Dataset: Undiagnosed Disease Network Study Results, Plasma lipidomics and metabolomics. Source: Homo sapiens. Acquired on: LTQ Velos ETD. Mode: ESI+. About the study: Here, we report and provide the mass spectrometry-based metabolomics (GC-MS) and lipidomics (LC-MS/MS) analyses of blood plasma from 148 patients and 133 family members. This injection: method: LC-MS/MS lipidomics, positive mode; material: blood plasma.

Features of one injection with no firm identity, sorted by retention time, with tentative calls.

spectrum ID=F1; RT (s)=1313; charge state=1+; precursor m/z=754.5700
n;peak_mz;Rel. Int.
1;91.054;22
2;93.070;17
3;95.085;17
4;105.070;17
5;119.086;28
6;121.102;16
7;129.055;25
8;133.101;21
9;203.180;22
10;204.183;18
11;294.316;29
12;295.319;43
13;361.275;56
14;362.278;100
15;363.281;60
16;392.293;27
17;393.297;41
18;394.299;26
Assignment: Fragments with one fitting formula: 133.101 C10H13+, 129.055 C6H9O3+, 121.102 C9H13+, 119.086 C9H11+, 105.070 C8H9+, 95.085 C7H11+, 93.070 C7H9+, 91.054 C7H7+.

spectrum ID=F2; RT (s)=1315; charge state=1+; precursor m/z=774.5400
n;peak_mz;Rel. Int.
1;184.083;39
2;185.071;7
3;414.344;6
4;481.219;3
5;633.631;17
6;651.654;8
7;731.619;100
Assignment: Tentative composition C45H77NO7P+. A better scan would help confirm this. Some main peaks are unassigned, so the spectrum may be mixed.

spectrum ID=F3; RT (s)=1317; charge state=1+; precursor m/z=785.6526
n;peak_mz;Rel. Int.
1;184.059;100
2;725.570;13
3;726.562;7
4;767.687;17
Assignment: The ion is C45H90N2O6P+.

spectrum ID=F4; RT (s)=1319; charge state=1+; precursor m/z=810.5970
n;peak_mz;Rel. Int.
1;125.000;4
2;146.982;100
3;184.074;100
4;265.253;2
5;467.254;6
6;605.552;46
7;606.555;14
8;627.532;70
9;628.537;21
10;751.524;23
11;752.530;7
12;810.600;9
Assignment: The ion is C44H86NNaO8P+. A better scan would help confirm this.
Assigned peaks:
- 146.982 C2H5NaO4P+
- 467.254 C23H41NaO6P+
- 605.552 C39H73O4+
- 751.524 C41H77NaO8P+ loss of C3H9N
- 810.600 C44H86NNaO8P+ precursor

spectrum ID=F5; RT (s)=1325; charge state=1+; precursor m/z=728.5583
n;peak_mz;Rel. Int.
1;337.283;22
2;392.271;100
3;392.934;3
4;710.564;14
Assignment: The ion is C41H79NO7P+. Class: Glycerophospholipids. A better scan would help confirm this.

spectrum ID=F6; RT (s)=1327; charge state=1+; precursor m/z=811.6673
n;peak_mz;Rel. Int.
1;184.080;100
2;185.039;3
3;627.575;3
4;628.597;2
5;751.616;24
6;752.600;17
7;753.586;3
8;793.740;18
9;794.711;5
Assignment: Tentative composition C47H92N2O6P+. A better scan would help confirm this.

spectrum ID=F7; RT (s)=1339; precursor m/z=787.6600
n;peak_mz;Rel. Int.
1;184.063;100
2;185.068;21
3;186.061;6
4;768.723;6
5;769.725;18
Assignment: Tentatively the lipid SM 40:2;O2 (C45H89N2O6P, [M+H]+). What was isolated is the M+2 isotope of that ion.

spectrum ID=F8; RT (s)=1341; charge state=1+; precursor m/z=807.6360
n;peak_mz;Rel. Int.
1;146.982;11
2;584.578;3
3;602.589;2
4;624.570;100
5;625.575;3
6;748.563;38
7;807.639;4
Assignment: Tentatively the lipid SM 40:2;O2 (C45H89N2O6P, [M+Na]+).
Assigned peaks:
- 146.982 C2H5NaO4P+
- 748.563 C42H80NNaO6P+ loss of C3H9N
- 807.639 C45H89N2NaO6P+ precursor

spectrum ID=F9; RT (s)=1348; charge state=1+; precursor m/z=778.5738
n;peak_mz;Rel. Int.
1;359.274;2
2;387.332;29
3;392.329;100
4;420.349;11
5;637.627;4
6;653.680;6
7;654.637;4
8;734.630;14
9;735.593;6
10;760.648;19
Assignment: The ion is C45H81NO7P+. Class: Glycerophospholipids. A better scan would help confirm this.
Assigned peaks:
- 392.329 C21H47NO3P+
- 420.349 C26H46NO3+

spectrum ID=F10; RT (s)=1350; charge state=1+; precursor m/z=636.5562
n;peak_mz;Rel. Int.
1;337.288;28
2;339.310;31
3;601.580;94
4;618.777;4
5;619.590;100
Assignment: Likely inorganic or metal-containing ion.

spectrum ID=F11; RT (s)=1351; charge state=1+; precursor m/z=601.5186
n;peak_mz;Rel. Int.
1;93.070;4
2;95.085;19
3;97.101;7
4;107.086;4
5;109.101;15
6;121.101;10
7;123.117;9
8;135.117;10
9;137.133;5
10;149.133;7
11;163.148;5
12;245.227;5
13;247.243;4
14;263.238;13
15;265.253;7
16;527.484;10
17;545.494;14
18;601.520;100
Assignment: Tentative composition C39H69O4+.
Assigned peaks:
- 93.070 C7H9+
- 95.085 C7H11+
- 97.101 C7H13+
- 107.086 C8H11+
- 109.101 C8H13+
- 121.101 C9H13+
- 123.117 C9H15+
- 135.117 C10H15+
- 137.133 C10H17+
- 149.133 C11H17+
- 163.148 C12H19+
- 245.227 C18H29+
- 247.243 C18H31+
- 263.238 C18H31O+
- 265.253 C18H33O+
- 527.484 C36H63O2+ loss of C3H6O2
- 545.494 C36H65O3+ loss of C3H4O
- 601.520 C39H69O4+ precursor

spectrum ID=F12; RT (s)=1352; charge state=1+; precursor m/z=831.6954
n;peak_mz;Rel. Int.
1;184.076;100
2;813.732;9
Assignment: Likely formula C47H95N2O7P ([M+H]+, ion C47H96N2O7P+).
Assigned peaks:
- 184.076 C12H10NO+

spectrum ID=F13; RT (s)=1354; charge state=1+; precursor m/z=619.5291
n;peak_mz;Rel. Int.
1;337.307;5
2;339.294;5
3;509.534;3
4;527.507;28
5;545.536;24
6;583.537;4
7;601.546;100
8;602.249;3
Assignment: Tentative composition C39H71O5+. A better scan would help confirm this. Some main peaks are unassigned, so the spectrum may be mixed.

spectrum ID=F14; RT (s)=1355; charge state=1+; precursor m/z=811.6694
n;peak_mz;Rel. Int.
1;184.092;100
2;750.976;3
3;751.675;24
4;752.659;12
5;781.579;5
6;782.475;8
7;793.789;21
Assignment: Tentative composition C47H92N2O6P+. A better scan would help confirm this. Some main peaks are unassigned, so the spectrum may be mixed.

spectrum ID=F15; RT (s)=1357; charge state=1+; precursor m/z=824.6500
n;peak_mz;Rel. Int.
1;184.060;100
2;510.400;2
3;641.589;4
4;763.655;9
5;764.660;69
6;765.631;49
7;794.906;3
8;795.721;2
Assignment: Tentative composition C48H91NO7P+. A better scan would help confirm this.

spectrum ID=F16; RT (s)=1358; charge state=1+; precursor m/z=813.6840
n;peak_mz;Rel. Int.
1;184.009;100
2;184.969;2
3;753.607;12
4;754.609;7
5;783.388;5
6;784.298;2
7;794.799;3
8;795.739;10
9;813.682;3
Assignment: Tentative composition C47H94N2O6P+. A better scan would help confirm this.

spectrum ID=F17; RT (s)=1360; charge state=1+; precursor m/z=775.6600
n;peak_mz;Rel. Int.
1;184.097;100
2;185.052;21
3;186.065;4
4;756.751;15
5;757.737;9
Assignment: Tentatively the lipid PE-Cer 42:1;O2 (C44H89N2O6P, [M+H]+). What was isolated is the M+2 isotope of that ion.

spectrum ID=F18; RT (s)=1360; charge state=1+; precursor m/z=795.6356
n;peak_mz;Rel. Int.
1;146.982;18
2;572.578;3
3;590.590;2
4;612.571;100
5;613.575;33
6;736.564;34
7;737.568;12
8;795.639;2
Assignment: Likely formula C44H89N2O6P ([M+Na]+, ion C44H89N2NaO6P+). Class: Sphingolipids.
Assigned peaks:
- 146.982 C2H5NaO4P+
- 736.564 C41H80NNaO6P+ loss of C3H9N
- 795.639 C44H89N2NaO6P+ precursor

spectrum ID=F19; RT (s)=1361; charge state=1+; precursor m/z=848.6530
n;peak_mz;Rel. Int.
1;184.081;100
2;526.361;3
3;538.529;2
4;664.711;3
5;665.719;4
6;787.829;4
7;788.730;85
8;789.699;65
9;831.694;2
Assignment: Tentative composition C50H91NO7P+.

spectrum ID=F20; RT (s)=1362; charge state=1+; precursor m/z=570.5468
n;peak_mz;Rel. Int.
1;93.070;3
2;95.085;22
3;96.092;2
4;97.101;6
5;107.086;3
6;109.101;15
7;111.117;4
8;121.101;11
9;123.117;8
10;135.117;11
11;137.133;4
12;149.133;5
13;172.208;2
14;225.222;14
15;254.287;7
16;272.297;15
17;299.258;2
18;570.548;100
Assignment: Fragments with one fitting formula: 149.133 C11H17+, 137.133 C10H17+, 135.117 C10H15+, 123.117 C9H15+, 121.101 C9H13+, 111.117 C8H15+, 109.101 C8H13+, 107.086 C8H11+, 97.101 C7H13+, 95.085 C7H11+, 93.070 C7H9+.

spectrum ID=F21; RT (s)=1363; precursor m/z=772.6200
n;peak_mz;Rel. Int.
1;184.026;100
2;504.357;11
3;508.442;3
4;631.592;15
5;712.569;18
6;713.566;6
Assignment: The ion is C44H87NO7P+. A better scan would help confirm this.

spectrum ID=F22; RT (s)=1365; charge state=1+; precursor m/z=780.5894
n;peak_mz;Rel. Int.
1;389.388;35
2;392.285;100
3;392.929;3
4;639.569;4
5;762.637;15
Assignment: The ion is C45H83NO7P+. Class: Glycerophospholipids. A better scan would help confirm this.

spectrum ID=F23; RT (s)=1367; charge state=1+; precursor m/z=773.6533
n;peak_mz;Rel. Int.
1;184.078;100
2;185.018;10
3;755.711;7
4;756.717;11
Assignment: Tentative composition C44H90N2O6P+. A better scan would help confirm this. Some main peaks are unassigned, so the spectrum may be mixed.

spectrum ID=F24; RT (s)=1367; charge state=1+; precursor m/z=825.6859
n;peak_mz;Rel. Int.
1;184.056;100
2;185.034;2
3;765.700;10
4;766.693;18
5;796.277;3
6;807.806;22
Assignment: Tentative composition C48H94N2O6P+. A better scan would help confirm this. Some main peaks are unassigned, so the spectrum may be mixed.

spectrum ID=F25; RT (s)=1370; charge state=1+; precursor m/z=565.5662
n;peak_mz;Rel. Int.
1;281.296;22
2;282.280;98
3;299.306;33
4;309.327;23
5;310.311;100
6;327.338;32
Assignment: [M+H]+ of C36H72N2O2; probably N-[2-(hexadecanoylamino)ethyl]octadecanamide, CCCCCCCCCCCCCCCCCC(=O)NCCNC(=O)CCCCCCCCCCCCCCC or a near isomer. Class: Fatty Acyls.
Structure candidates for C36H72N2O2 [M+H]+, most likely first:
- N-[2-(hexadecanoylamino)ethyl]octadecanamide, CCCCCCCCCCCCCCCCCC(=O)NCCNC(=O)CCCCCCCCCCCCCCC, p=0.73
- not listed, p=0.27
Assigned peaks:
- 281.296 C18H37N2+
- 282.280 C18H36NO+
- 299.306 C18H39N2O+
- 309.327 C20H41N2+
- 310.311 C20H40NO+
- 327.338 C20H43N2O+
